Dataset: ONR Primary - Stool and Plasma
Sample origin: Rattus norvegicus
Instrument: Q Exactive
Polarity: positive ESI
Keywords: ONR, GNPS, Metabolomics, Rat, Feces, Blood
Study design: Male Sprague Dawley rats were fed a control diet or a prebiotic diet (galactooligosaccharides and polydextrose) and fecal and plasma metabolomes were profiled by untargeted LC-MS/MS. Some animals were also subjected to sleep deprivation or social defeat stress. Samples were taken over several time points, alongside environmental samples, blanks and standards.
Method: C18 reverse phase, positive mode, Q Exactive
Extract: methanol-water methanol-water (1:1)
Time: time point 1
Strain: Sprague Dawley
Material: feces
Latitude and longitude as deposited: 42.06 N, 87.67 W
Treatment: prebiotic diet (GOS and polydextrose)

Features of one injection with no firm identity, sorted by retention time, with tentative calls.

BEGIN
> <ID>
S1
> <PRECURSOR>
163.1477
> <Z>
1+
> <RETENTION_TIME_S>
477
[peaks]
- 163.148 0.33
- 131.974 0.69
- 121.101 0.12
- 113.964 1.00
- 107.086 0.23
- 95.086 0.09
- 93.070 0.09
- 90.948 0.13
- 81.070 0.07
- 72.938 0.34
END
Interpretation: The ion is C12H19+. This scan alone may not settle the call. Some main peaks are unassigned, so the spectrum may be mixed.

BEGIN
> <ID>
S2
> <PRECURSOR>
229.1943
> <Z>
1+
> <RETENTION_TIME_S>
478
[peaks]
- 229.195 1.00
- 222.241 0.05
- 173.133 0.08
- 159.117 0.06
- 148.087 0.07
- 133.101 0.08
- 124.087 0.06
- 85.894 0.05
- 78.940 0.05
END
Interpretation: Best ion formula, uncertain: C17H25+.

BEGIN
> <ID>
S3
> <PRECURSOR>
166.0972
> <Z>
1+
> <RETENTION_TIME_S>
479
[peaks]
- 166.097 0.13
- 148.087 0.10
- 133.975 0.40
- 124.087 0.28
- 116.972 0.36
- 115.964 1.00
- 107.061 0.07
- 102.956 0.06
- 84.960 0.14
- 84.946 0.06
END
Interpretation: Best ion formula, uncertain: C8H12N3O+. This scan alone may not settle the call. Some main peaks are unassigned, so the spectrum may be mixed.

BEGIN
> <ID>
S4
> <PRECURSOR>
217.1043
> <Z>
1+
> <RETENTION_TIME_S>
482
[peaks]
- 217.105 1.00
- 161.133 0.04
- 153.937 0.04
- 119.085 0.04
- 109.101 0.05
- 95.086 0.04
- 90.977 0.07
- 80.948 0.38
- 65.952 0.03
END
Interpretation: Reads as inorganic or metal-containing ion.

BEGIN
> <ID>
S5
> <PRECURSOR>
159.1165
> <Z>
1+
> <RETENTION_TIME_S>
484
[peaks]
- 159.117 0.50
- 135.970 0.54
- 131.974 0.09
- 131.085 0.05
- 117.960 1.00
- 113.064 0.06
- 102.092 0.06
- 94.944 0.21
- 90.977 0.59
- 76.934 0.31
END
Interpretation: The ion is C12H15+. May be an in-source fragment. Some main peaks are unassigned, so the spectrum may be mixed.

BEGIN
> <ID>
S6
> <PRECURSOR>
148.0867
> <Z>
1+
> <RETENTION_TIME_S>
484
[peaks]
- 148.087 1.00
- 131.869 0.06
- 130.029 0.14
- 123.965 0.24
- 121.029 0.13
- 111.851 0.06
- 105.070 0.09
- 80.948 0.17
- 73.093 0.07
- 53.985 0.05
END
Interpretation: Best ion formula, uncertain: C8H10N3+. This scan alone may not settle the call.

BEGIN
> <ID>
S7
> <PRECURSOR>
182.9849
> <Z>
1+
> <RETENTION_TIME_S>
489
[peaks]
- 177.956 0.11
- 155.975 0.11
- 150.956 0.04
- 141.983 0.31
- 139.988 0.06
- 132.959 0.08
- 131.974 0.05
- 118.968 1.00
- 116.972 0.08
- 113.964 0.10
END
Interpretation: Reads as inorganic or metal-containing ion.

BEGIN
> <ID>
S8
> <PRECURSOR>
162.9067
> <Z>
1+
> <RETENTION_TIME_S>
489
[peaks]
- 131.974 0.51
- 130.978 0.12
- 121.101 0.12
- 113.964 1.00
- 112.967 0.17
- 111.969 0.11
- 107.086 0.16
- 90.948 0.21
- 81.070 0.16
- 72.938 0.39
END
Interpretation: Reads as inorganic or metal-containing ion.

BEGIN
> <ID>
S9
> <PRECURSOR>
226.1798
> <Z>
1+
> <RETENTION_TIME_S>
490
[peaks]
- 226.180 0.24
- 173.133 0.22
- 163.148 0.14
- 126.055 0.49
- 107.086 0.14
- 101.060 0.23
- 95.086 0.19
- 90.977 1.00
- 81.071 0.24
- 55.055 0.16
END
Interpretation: The ion is C13H24NO2+.
Assigned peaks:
- 55.055: C4H7+ loss of C9H17NO2
- 81.071: C6H9+ loss of C7H15NO2
- 95.086: C7H11+ loss of C6H13NO2
- 101.060: C5H9O2+ loss of C8H15N
- 107.086: C8H11+ loss of C5H13NO2
- 126.055: C6H8NO2+ loss of C7H16
- 163.148: C12H19+ loss of CH5NO2
- 173.133: C13H17+ loss of 2 H2O + NH3
- 226.180: precursor

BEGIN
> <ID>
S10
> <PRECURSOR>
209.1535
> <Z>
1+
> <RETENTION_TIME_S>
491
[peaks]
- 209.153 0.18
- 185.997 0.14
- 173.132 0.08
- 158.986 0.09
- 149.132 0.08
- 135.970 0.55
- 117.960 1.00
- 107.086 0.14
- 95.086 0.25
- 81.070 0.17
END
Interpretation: Best ion formula, uncertain: C13H21O2+. Some main peaks are unassigned, so the spectrum may be mixed.

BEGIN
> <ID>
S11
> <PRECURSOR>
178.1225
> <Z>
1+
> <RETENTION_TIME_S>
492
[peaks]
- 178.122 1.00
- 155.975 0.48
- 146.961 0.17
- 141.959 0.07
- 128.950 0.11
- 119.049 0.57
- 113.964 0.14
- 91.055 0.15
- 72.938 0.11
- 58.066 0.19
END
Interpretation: The ion is C11H16NO+.

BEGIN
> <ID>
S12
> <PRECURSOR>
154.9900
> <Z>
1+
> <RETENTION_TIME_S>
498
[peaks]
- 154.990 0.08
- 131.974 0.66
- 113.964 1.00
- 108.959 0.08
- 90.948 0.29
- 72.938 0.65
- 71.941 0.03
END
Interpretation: Reads as inorganic or metal-containing ion.

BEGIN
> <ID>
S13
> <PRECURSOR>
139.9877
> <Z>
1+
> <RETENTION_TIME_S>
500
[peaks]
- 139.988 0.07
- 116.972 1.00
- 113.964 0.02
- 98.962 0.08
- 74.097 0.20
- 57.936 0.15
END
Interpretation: Reads as inorganic or metal-containing ion.

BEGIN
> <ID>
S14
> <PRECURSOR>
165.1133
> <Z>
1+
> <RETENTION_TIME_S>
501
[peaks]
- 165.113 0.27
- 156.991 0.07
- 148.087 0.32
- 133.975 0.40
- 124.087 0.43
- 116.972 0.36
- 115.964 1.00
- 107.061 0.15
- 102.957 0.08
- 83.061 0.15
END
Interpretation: Best ion formula, uncertain: C8H13N4+. This scan alone may not settle the call. Some main peaks are unassigned, so the spectrum may be mixed.

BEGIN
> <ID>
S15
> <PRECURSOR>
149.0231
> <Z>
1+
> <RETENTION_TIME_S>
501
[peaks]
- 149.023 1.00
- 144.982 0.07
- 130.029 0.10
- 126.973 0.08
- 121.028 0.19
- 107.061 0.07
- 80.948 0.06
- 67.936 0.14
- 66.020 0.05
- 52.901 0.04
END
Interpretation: Best ion formula, uncertain: C8H5O3+.

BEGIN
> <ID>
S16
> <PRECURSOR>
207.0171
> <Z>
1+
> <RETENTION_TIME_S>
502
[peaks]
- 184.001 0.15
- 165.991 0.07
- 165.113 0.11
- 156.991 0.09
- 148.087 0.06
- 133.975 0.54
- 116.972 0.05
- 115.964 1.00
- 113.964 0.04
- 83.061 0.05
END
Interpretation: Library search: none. Formula: undetermined. By mass alone: 83.061 C4H7N2+.

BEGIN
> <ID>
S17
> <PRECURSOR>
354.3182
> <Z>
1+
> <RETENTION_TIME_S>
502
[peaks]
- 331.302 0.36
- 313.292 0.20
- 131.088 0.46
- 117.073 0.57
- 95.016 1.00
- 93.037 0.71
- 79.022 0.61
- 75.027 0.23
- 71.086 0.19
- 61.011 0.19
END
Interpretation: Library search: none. Formula: undetermined. By mass alone: 71.086 C5H11+.

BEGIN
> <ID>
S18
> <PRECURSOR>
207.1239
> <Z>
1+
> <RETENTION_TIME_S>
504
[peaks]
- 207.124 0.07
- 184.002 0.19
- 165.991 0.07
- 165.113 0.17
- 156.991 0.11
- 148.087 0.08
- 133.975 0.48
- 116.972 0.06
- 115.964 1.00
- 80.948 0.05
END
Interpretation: The ion is C10H15N4O+. Another ion of the same compound would help confirm this. Some main peaks are unassigned, so the spectrum may be mixed.

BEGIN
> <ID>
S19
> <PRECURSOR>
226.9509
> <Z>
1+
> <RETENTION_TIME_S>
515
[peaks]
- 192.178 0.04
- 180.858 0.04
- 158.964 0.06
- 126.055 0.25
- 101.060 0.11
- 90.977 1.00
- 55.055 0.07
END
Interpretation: Probably not a sample metabolite as such: salt cluster ion, C3H3O6Na4+. This scan alone may not settle the call.

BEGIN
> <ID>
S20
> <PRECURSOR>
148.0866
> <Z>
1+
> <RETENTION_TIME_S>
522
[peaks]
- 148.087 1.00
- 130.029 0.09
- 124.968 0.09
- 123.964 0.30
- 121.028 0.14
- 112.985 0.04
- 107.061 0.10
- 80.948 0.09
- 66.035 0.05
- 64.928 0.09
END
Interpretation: Best ion formula, uncertain: C8H10N3+.

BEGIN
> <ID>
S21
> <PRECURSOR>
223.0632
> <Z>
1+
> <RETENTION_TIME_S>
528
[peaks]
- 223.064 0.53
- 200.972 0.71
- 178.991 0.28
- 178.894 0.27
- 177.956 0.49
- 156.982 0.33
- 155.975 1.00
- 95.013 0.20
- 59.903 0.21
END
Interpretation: Reads as inorganic or metal-containing ion.

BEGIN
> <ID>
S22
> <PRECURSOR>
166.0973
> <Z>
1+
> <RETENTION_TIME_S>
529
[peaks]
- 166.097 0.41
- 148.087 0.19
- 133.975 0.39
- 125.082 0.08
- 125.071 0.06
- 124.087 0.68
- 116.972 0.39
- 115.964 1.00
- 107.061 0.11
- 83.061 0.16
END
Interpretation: The ion is C8H12N3O+. This scan alone may not settle the call. Some main peaks are unassigned, so the spectrum may be mixed.

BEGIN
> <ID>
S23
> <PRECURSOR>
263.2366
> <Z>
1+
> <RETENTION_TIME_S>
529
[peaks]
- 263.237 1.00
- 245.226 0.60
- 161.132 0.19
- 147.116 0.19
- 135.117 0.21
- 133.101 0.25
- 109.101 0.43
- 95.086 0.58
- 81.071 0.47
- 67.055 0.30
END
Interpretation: The ion is C18H31O+. Likely class: Fatty Acyls.
Assigned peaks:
- 67.055: C5H7+ loss of C13H24O
- 81.071: C6H9+ loss of C12H22O
- 95.086: C7H11+ loss of C11H20O
- 109.101: C8H13+ loss of C10H18O
- 133.101: C10H13+ loss of C8H18O
- 135.117: C10H15+ loss of C8H16O
- 147.116: C11H15+ loss of C7H16O
- 161.132: C12H17+ loss of C6H14O
- 245.226: C18H29+ loss of H2O
- 263.237: precursor

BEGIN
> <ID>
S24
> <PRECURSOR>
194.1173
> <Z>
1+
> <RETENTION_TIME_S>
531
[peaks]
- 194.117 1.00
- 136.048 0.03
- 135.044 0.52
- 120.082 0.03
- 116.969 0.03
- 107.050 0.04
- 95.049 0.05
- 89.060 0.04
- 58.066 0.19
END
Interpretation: Tentatively (4-carboxyphenyl)methyl-trimethylazanium, C[N+](C)(C)Cc1ccc(C(=O)O)cc1 (C11H16NO2, [M]+).
Structure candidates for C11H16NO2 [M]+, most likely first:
- (4-carboxyphenyl)methyl-trimethylazanium, C[N+](C)(C)Cc1ccc(C(=O)O)cc1 (0.56)
- (3-carboxyphenyl)methyl-trimethylazanium, C[N+](C)(C)Cc1cccc(C(=O)O)c1 (0.06)
- other (0.38)
Assigned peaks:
- 58.066: C3H8N+ loss of C8H8O2
- 95.049: C6H7O+ loss of C5H9NO
- 107.050: C7H7O+ loss of C4H9NO
- 120.082: C8H10N+ loss of C3H6O2
- 135.044: C8H7O2+ loss of C3H9N
- 194.117: precursor

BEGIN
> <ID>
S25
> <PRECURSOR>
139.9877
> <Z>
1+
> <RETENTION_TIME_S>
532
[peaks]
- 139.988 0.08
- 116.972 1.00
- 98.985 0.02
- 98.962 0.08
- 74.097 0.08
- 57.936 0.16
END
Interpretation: Reads as inorganic or metal-containing ion. This scan alone may not settle the call.

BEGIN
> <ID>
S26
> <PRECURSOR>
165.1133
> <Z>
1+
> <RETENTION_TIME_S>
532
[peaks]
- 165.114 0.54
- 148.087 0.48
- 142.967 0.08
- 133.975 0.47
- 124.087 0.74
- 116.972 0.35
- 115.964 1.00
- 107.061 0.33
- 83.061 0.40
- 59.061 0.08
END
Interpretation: Best ion formula, uncertain: C8H13N4+.
Assigned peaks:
- 59.061: C2H7N2+ loss of C6H6N2
- 83.061: C4H7N2+ loss of C4H6N2
- 107.061: C6H7N2+ loss of C2H6N2
- 124.087: C6H10N3+ loss of C2H3N
- 148.087: C8H10N3+ loss of NH3
- 165.114: precursor

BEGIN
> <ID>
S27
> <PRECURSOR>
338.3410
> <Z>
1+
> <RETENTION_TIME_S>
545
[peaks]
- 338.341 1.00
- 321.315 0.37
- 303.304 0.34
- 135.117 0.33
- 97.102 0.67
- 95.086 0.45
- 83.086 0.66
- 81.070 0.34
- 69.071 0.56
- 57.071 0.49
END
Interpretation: Ion C22H44NO+, likely [M+H]+ of C22H43NO; structure open. Likely class: Fatty Acyls.
Assigned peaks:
- 57.071: C4H9+
- 69.071: C5H9+
- 81.070: C6H9+
- 83.086: C6H11+
- 95.086: C7H11+
- 97.102: C7H13+
- 135.117: C10H15+
- 303.304: C22H39+ loss of H2O + NH3
- 321.315: C22H41O+ loss of NH3
- 338.341: precursor

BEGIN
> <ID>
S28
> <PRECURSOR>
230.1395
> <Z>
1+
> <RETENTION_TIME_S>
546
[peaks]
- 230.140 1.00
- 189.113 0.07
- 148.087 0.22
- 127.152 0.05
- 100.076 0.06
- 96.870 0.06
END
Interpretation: Best ion formula, uncertain: C12H16N5+.
Assigned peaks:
- 148.087: C8H10N3+ loss of C4H6N2
- 189.113: C10H13N4+ loss of C2H3N
- 230.140: precursor

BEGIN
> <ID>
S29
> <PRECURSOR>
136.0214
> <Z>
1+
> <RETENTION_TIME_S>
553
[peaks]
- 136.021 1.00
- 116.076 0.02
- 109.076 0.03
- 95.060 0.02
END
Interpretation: Best ion formula, uncertain: C7H6NS+. This scan alone may not settle the call.

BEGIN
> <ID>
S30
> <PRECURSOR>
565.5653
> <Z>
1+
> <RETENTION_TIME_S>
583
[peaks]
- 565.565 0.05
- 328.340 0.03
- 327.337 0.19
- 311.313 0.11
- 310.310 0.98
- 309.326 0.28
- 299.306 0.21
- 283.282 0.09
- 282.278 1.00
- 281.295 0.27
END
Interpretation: [M+H]+ of C36H72N2O2; probably N-[2-(hexadecanoylamino)ethyl]octadecanamide, CCCCCCCCCCCCCCCCCC(=O)NCCNC(=O)CCCCCCCCCCCCCCC or a near isomer. Likely class: Fatty Acyls.
Structure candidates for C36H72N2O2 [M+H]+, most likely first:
- N-[2-(hexadecanoylamino)ethyl]octadecanamide, CCCCCCCCCCCCCCCCCC(=O)NCCNC(=O)CCCCCCCCCCCCCCC (0.73)
- other (0.27)
Assigned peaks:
- 281.295: C18H37N2+
- 282.278: C18H36NO+
- 299.306: C18H39N2O+
- 309.326: C20H41N2+
- 310.310: C20H40NO+
- 327.337: C20H43N2O+
- 565.565: precursor

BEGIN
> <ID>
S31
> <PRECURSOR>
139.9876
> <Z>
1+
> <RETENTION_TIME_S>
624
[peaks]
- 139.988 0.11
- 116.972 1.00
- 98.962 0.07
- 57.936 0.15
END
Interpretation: Reads as inorganic or metal-containing ion.

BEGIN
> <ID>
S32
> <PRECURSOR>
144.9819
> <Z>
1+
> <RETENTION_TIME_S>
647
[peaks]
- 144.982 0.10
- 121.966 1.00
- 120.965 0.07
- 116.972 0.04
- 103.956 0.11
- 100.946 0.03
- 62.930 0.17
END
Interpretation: Reads as inorganic or metal-containing ion.

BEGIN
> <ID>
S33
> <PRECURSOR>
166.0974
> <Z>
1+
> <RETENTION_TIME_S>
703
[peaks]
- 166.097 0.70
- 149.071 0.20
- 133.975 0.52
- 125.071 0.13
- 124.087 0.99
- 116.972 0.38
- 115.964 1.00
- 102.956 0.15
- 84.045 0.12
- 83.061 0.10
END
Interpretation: The ion is C8H12N3O+. This scan alone may not settle the call.

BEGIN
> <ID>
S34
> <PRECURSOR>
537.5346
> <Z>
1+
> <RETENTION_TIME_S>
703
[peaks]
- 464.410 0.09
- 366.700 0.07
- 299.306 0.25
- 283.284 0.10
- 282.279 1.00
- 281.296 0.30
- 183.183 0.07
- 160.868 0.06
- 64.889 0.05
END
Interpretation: [M+H]+ of C34H68N2O2; a weak lead is N-[2-(hexadecanoylamino)ethyl]hexadecanamide, CCCCCCCCCCCCCCCC(=O)NCCNC(=O)CCCCCCCCCCCCCCC or something close to it. Likely class: Fatty Acyls.
Structure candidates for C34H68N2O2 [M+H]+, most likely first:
- N-[2-(hexadecanoylamino)ethyl]hexadecanamide, CCCCCCCCCCCCCCCC(=O)NCCNC(=O)CCCCCCCCCCCCCCC (0.67)
- other (0.33)
Assigned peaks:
- 281.296: C18H37N2+
- 282.279: C18H36NO+
- 299.306: C18H39N2O+
